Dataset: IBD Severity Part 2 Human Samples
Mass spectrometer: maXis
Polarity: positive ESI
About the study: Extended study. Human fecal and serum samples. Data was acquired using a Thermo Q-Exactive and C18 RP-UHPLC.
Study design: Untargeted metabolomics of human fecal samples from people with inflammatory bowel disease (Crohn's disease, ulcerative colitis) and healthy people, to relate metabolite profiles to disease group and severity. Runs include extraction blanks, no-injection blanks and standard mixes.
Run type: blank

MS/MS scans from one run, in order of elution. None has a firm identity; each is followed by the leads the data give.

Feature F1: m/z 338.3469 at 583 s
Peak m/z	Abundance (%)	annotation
321.3125	7	C22H41O+ (loss of NH3)
240.2706	9
177.1630	10	C13H21+
163.1436	10
149.1311	18	C11H17+
139.1133	15
135.1170	52	C10H15+
128.1055	16	C7H14NO+
125.0950	10	C8H13O+
121.1013	30	C9H13+
114.1279	10	C7H16N+
114.0910	40	C6H12NO+
111.1156	15	C8H15+
111.0798	27	C7H11O+
109.1001	28	C8H13+
107.0854	55	C8H11+
100.1124	9	C6H14N+
100.0759	28	C5H10NO+
98.1012	7
97.1005	53	C7H13+
97.0653	42	C6H9O+
95.0853	54	C7H11+
93.0694	63	C7H9+
91.0532	12	C7H7+
86.0970	10	C5H12N+
86.0596	18	C4H8NO+
85.1009	16	C6H13+
83.0853	100	C6H11+
83.0482	9	C5H7O+
81.0700	40	C6H9+
79.0532	27	C6H7+
77.0377	9	C6H5+
72.0813	14	C4H10N+
71.0855	33	C5H11+
69.0703	61	C5H9+
67.0542	20	C5H7+
Call: C22H44NO+; most likely C22H43NO as [M+H]+. No structure assigned. Estimated probability 0.92.

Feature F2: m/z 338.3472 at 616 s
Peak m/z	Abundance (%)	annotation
303.3101	17
296.3300	13	C20H42N+ (loss of C2H2O)
240.2321	13	C15H30NO+ (loss of C7H14)
226.2189	14
153.1267	13	C10H17O+
149.1310	32	C11H17+
142.1586	11	C9H20N+
142.1249	10
139.1128	22	C9H15O+
135.1163	45	C10H15+
128.1057	15	C7H14NO+
125.0960	23	C8H13O+
121.1008	76	C9H13+
119.0873	12
114.0919	29	C6H12NO+
111.1157	26	C8H15+
111.0790	33	C7H11O+
109.1012	26	C8H13+
107.0861	74	C8H11+
100.0750	54	C5H10NO+
97.1012	83	C7H13+
97.0651	41	C6H9O+
95.0850	61	C7H11+
93.0699	67	C7H9+
91.0553	13	C7H7+
86.0608	35	C4H8NO+
85.0999	12	C6H13+
83.0856	100	C6H11+
83.0490	19	C5H7O+
81.0707	71	C6H9+
79.0529	29	C6H7+
72.0799	17	C4H10N+
72.0452	21	C3H6NO+
71.0850	27	C5H11+
69.0696	99	C5H9+
67.0555	26	C5H7+
Call: Ion formula probably C22H44NO+. A better scan would help confirm this. Estimated probability 0.70.

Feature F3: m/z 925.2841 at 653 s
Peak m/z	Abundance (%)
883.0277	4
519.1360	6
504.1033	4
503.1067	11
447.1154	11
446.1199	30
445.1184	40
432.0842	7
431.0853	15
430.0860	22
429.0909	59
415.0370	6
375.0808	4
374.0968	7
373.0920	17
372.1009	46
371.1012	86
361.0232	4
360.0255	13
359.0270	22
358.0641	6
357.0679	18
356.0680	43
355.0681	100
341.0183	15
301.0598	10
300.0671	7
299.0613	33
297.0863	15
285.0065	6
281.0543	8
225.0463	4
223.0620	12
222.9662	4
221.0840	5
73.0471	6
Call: Reads as siloxane background ion. Estimated probability 0.95.

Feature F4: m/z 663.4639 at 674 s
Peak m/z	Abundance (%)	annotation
663.4553	17	precursor
660.5849	4
609.4047	6
608.3998	16
607.3931	55	C38H56O4P+ (loss of C4H8)
553.3318	12
552.3356	24
551.3298	100	C34H48O4P+
551.2579	5
497.2665	8
496.2682	22
495.2684	92	C30H40O4P+
461.1349	5
440.2069	6
439.2002	27	C26H32O4P+
353.1562	5
335.1523	4
330.1723	5
281.1412	5
252.8786	5
Call: [M+H]+ of C42H63O4P, probably Tris(2,4-di-tert-butylphenyl)phosphate, CC(C)(C)c1ccc(OP(=O)(Oc2ccc(C(C)(C)C)cc2C(C)(C)C)Oc2ccc(C(C)(C)C)cc2C(C)(C)C)c(C(C)(C)C)c1. Likely class: Organic phosphoric acids and derivatives. Estimated probability 0.83.
Possible structures for C42H63O4P [M+H]+ (probability): Tris(2,4-di-tert-butylphenyl)phosphate, CC(C)(C)c1ccc(OP(=O)(Oc2ccc(C(C)(C)C)cc2C(C)(C)C)Oc2ccc(C(C)(C)C)cc2C(C)(C)C)c(C(C)(C)C)c1: 0.83; other: 0.17

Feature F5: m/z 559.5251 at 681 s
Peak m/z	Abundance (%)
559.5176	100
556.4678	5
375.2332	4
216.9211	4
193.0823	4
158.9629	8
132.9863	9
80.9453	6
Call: Reads as inorganic or metal-containing ion. A better scan would help confirm this. Estimated probability 0.61.

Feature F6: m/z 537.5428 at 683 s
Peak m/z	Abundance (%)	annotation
535.3481	4
343.2313	10
318.7964	7
311.1555	5
305.1255	5
303.0473	7
299.3096	15
293.1333	5
283.2826	18
282.2800	100	C18H36NO+
281.2963	25	C18H37N2+
277.1385	7
255.0807	4
235.0915	5
226.9622	5
221.1167	6
205.0842	10
197.0799	5
193.1185	5
179.0678	6
165.0537	7
158.9645	5
107.9635	5
80.9480	7
Call: Tentatively N-[2-(hexadecanoylamino)ethyl]hexadecanamide, CCCCCCCCCCCCCCCC(=O)NCCNC(=O)CCCCCCCCCCCCCCC or a related isomer (C34H68N2O2, [M+H]+). Likely class: Fatty Acyls. Estimated probability 0.67.
Possible structures for C34H68N2O2 [M+H]+ (probability): N-[2-(hexadecanoylamino)ethyl]hexadecanamide, CCCCCCCCCCCCCCCC(=O)NCCNC(=O)CCCCCCCCCCCCCCC: 0.67; other: 0.33

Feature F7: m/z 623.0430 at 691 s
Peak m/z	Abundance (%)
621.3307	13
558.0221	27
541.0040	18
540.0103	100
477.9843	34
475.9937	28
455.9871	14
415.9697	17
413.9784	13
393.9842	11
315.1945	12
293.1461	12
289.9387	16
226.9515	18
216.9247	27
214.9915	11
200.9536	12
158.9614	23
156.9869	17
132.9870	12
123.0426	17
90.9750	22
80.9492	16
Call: Reads as inorganic or metal-containing ion. A better scan would help confirm this. Estimated probability 0.74.

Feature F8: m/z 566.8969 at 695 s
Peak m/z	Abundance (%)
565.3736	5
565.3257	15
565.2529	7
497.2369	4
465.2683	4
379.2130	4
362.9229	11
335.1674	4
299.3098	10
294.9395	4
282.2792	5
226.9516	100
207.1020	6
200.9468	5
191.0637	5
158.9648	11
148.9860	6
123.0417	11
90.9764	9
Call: Reads as inorganic or metal-containing ion. A better scan would help confirm this. Estimated probability 0.50.

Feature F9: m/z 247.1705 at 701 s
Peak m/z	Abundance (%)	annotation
165.1111	7	C8H13N4+ (loss of C4H6N2)
148.0869	26	C8H10N3+ (loss of C4H9N3)
135.9661	4
125.0905	7
124.0865	100	C6H10N3+
107.0597	11	C6H7N2+
83.0604	18	C4H7N2+
80.0495	5	C5H6N+
Call: Ion formula probably C12H19N6+. Estimated probability 0.74.

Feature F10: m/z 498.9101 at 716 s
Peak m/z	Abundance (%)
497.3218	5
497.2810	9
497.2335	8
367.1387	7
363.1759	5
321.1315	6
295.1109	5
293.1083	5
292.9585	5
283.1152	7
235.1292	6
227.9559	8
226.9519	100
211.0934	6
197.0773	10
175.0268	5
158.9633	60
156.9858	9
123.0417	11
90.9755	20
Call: Reads as inorganic or metal-containing ion. A better scan would help confirm this. Estimated probability 0.75.

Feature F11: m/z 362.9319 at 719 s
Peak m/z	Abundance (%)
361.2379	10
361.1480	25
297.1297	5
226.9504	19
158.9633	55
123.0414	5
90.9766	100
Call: Reads as inorganic or metal-containing ion. Estimated probability 0.80.

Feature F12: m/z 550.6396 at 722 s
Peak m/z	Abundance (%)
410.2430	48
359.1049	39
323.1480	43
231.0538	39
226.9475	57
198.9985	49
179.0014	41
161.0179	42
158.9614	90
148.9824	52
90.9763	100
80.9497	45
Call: Reads as inorganic or metal-containing ion. A better scan would help confirm this. Estimated probability 0.69.

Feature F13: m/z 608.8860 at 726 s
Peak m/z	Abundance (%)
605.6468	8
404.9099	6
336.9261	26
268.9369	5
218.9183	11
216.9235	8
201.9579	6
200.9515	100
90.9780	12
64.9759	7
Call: Reads as inorganic or metal-containing ion. Estimated probability 0.80.

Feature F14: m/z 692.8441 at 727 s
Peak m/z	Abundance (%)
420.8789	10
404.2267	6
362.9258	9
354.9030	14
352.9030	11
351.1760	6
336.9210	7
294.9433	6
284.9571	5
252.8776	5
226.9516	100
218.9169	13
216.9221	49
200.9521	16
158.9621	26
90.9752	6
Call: Reads as inorganic or metal-containing ion. Estimated probability 0.80.

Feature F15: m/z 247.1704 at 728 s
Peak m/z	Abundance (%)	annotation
165.1138	3
149.0881	2
148.0870	17	C8H10N3+ (loss of C4H9N3)
125.0890	7
124.0865	100	C6H10N3+
107.0601	12	C6H7N2+
83.0600	8	C4H7N2+
66.0342	5	C4H4N+
Call: Ion formula probably C12H19N6+. Estimated probability 0.74.

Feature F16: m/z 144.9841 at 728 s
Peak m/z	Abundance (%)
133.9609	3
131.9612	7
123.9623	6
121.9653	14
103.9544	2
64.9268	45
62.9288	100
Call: Reads as inorganic or metal-containing ion. Estimated probability 0.80.
